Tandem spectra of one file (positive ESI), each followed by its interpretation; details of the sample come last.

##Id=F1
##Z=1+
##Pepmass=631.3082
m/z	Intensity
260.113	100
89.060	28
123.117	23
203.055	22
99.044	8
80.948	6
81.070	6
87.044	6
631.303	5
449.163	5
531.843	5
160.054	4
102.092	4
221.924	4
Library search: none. No confident formula. Small ions: 123.117 C9H15+, 99.044 C5H7O2+, 89.060 C4H9O2+, 87.044 C4H7O2+, 81.070 C6H9+. Elutes at 162 s.

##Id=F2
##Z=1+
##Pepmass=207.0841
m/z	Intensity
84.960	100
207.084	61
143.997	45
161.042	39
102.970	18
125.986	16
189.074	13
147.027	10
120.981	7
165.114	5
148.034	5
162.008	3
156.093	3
Composition C12H15OS+; not identified further. A better scan would help confirm this. Much of the strong signal is not assigned to this ion. Elutes at 162 s.

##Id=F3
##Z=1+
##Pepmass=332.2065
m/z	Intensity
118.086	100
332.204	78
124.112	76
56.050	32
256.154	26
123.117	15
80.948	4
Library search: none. Formula candidates: C16H30NO6+ 0.86. Under C16H30NO6+: assigned ions: 256.154 C13H22NO4+, 124.112 C8H14N+, 123.117 C9H15+, 118.086 C5H12NO2+, 56.050 C3H6N+. Elutes at 163 s.

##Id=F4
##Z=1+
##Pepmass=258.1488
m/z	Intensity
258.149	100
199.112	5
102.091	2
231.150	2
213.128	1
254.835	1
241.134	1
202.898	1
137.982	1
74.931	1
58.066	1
Best ion formula, uncertain: C16H20NO2+. Elutes at 164 s.
Fragment ions: m/z 258.149 C16H20NO2+ (precursor); m/z 213.128 C15H17O+; m/z 199.112 C14H15O+; m/z 102.091 C5H12NO+; m/z 58.066 C3H8N+

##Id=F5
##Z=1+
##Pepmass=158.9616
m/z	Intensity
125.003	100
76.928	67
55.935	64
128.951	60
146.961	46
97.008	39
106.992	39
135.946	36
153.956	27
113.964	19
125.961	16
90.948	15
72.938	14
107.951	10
Reads as inorganic or metal-containing ion. Elutes at 164 s.

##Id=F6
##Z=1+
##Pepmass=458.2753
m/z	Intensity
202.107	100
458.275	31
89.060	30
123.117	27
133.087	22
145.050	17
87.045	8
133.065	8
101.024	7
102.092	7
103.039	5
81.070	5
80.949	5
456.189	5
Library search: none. Formula candidates: C23H40NO8+ 0.75. Under C23H40NO8+: fragments: 202.107 C9H16NO4+, 145.050 C6H9O4+, 133.087 C6H13O3+, 133.065 C9H9O+, 123.117 C9H15+, 103.039 C4H7O3+, 101.024 C4H5O3+, 89.060 C4H9O2+, 87.045 C4H7O2+, 81.070 C6H9+. Elutes at 165 s.

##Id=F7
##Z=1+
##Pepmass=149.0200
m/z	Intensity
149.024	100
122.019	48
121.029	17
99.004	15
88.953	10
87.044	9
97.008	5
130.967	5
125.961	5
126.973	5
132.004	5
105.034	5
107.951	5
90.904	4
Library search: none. No confident formula. Elutes at 165 s.

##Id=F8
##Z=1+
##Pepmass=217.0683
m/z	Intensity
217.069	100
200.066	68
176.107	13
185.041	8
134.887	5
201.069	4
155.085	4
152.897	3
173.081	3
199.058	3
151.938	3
Best ion formula, uncertain: C13H13OS+. This spectrum alone may not be enough to confirm it. Elutes at 166 s.
Fragment ions: m/z 217.069 C13H13OS+ (precursor); m/z 200.066 C13H12S+•; m/z 199.058 C13H11S+; m/z 185.041 C12H9S+; m/z 155.085 C12H11+
Structure candidates for C13H12OS [M+H]+, most likely first: 1-methylsulfinyl-4-phenylbenzene, CS(=O)c1ccc(-c2ccccc2)cc1, p=0.06; 1-methylsulfinyl-2-phenylbenzene, CS(=O)c1ccccc1-c1ccccc1, p=0.04; other, p=0.90

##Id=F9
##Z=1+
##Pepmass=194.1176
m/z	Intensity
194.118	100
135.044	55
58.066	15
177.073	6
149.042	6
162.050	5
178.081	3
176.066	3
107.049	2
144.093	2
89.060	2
Ion C11H16NO2+, likely [M]+ of C11H16NO2; structure open. Elutes at 167 s.
Fragment ions: m/z 194.118 C11H16NO2+ (precursor); m/z 135.044 C8H7O2+; m/z 107.049 C7H7O+; m/z 58.066 C3H8N+
Structure candidates for C11H16NO2 [M]+, most likely first: (4-carboxyphenyl)methyl-trimethylazanium, C[N+](C)(C)Cc1ccc(C(=O)O)cc1, p=0.57; (3-carboxyphenyl)methyl-trimethylazanium, C[N+](C)(C)Cc1cccc(C(=O)O)c1, p=0.06; other, p=0.37

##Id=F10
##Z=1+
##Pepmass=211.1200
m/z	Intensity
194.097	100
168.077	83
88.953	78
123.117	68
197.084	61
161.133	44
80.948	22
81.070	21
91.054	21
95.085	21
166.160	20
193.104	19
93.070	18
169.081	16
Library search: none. No confident formula. Small ions: 95.085 C7H11+, 93.070 C7H9+, 91.054 C7H7+, 81.070 C6H9+. Elutes at 167 s.

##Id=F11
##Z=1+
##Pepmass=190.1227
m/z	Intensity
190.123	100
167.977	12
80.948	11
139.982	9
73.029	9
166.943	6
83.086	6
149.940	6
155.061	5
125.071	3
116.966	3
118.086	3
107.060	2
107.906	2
Best ion formula, uncertain: C12H16NO+. Elutes at 168 s.

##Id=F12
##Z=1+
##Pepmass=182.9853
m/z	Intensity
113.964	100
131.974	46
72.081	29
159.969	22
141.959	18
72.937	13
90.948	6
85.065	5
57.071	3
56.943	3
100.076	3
Probably not a sample metabolite as such: iron adduct ion, FeC5H7N2O2+. Elutes at 168 s.

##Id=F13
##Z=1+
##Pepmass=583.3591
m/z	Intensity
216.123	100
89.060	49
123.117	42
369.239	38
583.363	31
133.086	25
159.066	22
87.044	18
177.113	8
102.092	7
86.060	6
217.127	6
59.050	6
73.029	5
Best ion formula, uncertain: C30H51N2O9+. Another ion of the same compound would help confirm this. Elutes at 169 s.
Fragment ions: m/z 583.363 C30H51N2O9+ (precursor); m/z 369.239 C19H33N2O5+; m/z 216.123 C10H18NO4+; m/z 177.113 C8H17O4+; m/z 159.066 C7H11O4+; m/z 133.086 C6H13O3+; m/z 123.117 C9H15+; m/z 102.092 C5H12NO+; m/z 89.060 C4H9O2+; m/z 87.044 C4H7O2+; m/z 86.060 C4H8NO+; m/z 73.029 C3H5O2+; m/z 59.050 C3H7O+

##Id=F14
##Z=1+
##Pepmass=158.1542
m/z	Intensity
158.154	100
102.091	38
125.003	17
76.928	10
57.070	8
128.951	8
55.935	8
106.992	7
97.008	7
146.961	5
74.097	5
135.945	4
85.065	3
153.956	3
Ion C9H20NO+, likely [M+H]+ of C9H19NO; structure open. Elutes at 169 s.

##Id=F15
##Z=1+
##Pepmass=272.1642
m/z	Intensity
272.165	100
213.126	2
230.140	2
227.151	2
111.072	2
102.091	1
Composition C17H22NO2+; not identified further. A better scan would help confirm this. Elutes at 171 s.

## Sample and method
Source given for the study: environmental samples
Instrument: Q Exactive
Preparation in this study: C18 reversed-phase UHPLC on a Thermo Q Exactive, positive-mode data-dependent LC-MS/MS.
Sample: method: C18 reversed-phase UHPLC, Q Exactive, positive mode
Study: EMP 500 Metabolomics
